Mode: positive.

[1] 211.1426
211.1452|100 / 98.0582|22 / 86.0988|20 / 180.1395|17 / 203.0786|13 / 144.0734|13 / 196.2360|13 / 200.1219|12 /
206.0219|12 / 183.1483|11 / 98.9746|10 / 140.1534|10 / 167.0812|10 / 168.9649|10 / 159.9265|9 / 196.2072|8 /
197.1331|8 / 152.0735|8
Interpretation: The ion is C11H19N2O2+. A better scan would help confirm this. tR 3.2 min.

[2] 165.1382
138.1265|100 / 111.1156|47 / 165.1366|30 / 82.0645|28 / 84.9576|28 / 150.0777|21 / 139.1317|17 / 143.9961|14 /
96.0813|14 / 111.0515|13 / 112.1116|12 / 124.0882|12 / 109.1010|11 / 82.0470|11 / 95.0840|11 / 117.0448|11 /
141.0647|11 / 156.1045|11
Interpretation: Likely formula C10H16N2 ([M+H]+, ion C10H17N2+). tR 3.3 min.
Annotated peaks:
  m/z 82.0645 C5H8N+
  m/z 96.0813 C6H10N+
  m/z 109.1010 C8H13+
  m/z 111.1156 C8H15+
  m/z 112.1116 C7H14N+
  m/z 138.1265 C9H16N+
  m/z 165.1366 C10H17N2+ (precursor)

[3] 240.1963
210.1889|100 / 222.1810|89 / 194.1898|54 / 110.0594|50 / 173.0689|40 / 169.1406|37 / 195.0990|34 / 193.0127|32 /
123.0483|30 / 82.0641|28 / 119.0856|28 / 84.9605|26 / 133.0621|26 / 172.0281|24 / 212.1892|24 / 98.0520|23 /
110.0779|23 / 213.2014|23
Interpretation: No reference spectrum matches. Formula: undetermined. Precursor loses CH2O2 to 194.1898. tR 3.3 min.

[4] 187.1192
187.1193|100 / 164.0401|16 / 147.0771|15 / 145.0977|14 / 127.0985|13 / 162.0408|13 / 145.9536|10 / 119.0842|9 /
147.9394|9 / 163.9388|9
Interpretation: Ion formula probably C10H16N2Na+. This ion alone may not settle the call. tR 3.3 min.

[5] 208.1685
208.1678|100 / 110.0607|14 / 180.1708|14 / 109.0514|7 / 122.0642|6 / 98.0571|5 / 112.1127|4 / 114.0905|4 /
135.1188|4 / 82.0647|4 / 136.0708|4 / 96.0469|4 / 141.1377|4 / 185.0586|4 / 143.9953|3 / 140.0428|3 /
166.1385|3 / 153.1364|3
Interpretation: Ion formula probably C13H22NO+. A better scan would help confirm this. tR 3.3 min.

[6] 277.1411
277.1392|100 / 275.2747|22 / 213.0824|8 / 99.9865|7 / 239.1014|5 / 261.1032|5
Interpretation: Ion formula probably C14H22NaO4+. tR 3.4 min.

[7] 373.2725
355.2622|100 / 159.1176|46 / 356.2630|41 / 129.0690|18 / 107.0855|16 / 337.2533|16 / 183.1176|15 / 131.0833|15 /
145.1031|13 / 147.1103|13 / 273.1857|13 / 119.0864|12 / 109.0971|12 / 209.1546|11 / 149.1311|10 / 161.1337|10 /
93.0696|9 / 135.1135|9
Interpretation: Likely formula C24H40O5 ([M+H-2H2O]+, ion C24H37O3+). Class: Steroids and steroid derivatives. tR 3.4 min.
Annotated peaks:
  m/z 93.0696 C7H9+
  m/z 107.0855 C8H11+
  m/z 129.0690 C10H9+
  m/z 149.1311 C11H17+
  m/z 159.1176 C12H15+
  m/z 183.1176 C14H15+
  m/z 209.1546 C13H21O2+
  m/z 273.1857 C18H25O2+
  m/z 337.2533 C24H33O+
  m/z 355.2622 C24H35O2+

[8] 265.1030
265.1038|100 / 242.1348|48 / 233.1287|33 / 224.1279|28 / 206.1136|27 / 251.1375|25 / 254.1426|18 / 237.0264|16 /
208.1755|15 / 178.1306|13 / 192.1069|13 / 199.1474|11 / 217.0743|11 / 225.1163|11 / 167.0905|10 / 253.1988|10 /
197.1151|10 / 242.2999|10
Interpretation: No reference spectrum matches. Formula: undetermined. tR 3.4 min.

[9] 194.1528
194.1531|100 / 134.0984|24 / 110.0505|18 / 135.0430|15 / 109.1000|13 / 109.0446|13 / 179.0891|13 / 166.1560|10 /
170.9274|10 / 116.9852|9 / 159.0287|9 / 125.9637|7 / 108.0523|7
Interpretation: Ion formula probably C12H20NO+. Possibly formed in the source. tR 3.4 min.

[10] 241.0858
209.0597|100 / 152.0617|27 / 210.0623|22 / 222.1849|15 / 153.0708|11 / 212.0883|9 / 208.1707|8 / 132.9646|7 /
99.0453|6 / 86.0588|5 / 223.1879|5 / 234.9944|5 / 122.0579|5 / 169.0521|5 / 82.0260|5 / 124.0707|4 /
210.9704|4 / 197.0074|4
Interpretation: The ion is C15H13O3+. A better scan would help confirm this. tR 3.6 min.
Annotated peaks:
  m/z 152.0617 C12H8+•
  m/z 209.0597 C14H9O2+

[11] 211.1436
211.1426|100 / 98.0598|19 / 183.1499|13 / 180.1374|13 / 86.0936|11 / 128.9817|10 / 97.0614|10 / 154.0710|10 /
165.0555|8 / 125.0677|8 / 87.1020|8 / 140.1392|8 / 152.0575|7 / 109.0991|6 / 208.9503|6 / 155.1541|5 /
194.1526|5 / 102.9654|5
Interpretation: [M+H]+ of C11H18N2O2; a weak lead is Cyclo(proline-leucine), CC(C)CC1NC(=O)C2CCCN2C1=O or something close to it. tR 3.6 min.

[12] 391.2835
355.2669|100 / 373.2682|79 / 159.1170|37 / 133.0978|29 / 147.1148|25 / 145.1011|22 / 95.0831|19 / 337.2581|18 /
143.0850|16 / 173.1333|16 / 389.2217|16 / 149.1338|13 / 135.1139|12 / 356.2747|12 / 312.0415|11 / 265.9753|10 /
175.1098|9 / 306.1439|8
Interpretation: The ion is C24H39O4+. tR 3.7 min.

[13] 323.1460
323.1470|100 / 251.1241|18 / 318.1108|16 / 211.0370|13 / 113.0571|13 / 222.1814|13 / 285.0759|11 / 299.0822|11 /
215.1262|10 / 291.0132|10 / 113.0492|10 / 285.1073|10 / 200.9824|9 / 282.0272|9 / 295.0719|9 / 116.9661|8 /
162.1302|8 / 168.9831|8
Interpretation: Ion formula probably C15H24NaO6+. This ion alone may not settle the call. tR 3.8 min.

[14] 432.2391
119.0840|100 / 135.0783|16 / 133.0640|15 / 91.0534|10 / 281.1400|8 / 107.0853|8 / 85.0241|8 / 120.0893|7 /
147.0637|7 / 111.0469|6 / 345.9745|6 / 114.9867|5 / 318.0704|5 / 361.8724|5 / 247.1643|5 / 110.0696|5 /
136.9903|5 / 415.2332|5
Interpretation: Ion formula probably C24H34NO6+. tR 4.0 min.
Annotated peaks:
  m/z 91.0534 C7H7+
  m/z 107.0853 C8H11+
  m/z 119.0840 C9H11+
  m/z 133.0640 C9H9O+
  m/z 147.0637 C6H11O4+

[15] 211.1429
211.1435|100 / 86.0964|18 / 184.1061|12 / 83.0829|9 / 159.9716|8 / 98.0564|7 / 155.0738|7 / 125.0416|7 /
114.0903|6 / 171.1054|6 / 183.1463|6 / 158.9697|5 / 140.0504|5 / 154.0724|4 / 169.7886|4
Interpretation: [M+H]+ of C11H18N2O2; a weak lead is Cyclo(proline-leucine), CC(C)CC1NC(=O)C2CCCN2C1=O or something close to it. tR 4.1 min.

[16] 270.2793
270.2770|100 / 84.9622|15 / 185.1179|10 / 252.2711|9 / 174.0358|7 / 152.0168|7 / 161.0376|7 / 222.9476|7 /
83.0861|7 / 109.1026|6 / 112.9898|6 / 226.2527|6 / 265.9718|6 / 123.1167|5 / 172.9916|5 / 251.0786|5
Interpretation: Ion formula probably C17H36NO+. tR 4.3 min.

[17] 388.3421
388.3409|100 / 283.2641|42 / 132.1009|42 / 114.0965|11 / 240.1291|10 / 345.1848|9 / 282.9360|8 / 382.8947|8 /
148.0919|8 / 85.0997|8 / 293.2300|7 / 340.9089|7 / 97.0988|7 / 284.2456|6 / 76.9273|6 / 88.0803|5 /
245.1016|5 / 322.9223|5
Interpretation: Ion formula probably C22H46NO4+. tR 4.7 min.

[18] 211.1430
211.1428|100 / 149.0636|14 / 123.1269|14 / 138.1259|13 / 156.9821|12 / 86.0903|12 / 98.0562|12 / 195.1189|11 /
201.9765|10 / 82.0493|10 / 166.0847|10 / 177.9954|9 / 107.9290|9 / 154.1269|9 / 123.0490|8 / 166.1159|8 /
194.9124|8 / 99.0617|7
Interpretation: The ion is C11H19N2O2+. A better scan would help confirm this. tR 4.9 min.

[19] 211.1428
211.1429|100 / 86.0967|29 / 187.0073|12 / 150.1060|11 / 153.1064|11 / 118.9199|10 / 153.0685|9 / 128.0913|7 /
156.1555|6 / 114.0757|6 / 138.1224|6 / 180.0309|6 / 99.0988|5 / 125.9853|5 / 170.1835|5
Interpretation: The ion is C11H19N2O2+. A better scan would help confirm this. tR 5.6 min.

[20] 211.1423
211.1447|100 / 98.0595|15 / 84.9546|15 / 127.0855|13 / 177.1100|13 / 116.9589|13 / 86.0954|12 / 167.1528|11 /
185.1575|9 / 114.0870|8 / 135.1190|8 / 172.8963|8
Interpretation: The ion is C11H19N2O2+. A better scan would help confirm this. tR 6.0 min.

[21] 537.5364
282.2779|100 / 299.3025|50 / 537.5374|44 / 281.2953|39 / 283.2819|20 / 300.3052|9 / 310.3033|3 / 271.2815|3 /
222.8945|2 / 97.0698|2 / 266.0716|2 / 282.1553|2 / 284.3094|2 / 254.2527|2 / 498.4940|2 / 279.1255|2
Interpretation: [M+H]+ of C34H68N2O2; a weak lead is N-[2-(hexadecanoylamino)ethyl]hexadecanamide, CCCCCCCCCCCCCCCC(=O)NCCNC(=O)CCCCCCCCCCCCCCC or something close to it. Class: Fatty Acyls. tR 7.4 min.
Annotated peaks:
  m/z 281.2953 C18H37N2+
  m/z 282.2779 C18H36NO+
  m/z 299.3025 C18H39N2O+
  m/z 537.5374 C34H69N2O2+ (precursor)
Chance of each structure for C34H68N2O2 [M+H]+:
  N-[2-(hexadecanoylamino)ethyl]hexadecanamide, CCCCCCCCCCCCCCCC(=O)NCCNC(=O)CCCCCCCCCCCCCCC 66%
  other 34%

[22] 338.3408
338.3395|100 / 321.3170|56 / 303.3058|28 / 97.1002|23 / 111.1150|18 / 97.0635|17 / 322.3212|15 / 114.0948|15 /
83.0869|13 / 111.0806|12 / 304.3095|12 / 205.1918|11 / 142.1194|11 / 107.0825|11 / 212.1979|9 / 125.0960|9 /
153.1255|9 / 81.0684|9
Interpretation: The ion is C22H44NO+. A better scan would help confirm this. tR 7.8 min.

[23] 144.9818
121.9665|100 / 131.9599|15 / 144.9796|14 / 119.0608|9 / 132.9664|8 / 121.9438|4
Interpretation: Ion formula probably C2H7ClO3P+. Much of the strong signal is not assigned to this ion. tR 8.7 min.

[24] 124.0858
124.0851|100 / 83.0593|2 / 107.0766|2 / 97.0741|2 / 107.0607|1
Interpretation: Ion formula probably C6H10N3+. A better scan would help confirm this. tR 8.7 min.
Annotated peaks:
  m/z 83.0593 C4H7N2+
  m/z 107.0607 C6H7N2+
  m/z 124.0851 C6H10N3+ (precursor)

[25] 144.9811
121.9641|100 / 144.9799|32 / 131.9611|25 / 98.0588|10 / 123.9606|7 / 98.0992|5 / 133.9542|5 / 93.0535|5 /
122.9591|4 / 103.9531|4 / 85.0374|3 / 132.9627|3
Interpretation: Likely inorganic or metal-containing ion. tR 9.2 min.

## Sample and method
Source given for the study: Homo sapiens
Acquired on: maXis
Preparation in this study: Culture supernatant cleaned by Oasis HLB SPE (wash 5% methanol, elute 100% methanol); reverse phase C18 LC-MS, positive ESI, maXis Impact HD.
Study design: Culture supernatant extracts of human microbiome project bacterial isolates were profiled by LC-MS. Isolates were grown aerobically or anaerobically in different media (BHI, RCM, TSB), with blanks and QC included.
Material: culture supernatant
Method: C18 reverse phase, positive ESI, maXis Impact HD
Setting: anaerobic
Medium: brain heart infusion broth
Strain: Bacteroides dorei CL03T12C01
Extract: SPE, 100% methanol elution
Project: HMP cultures full set
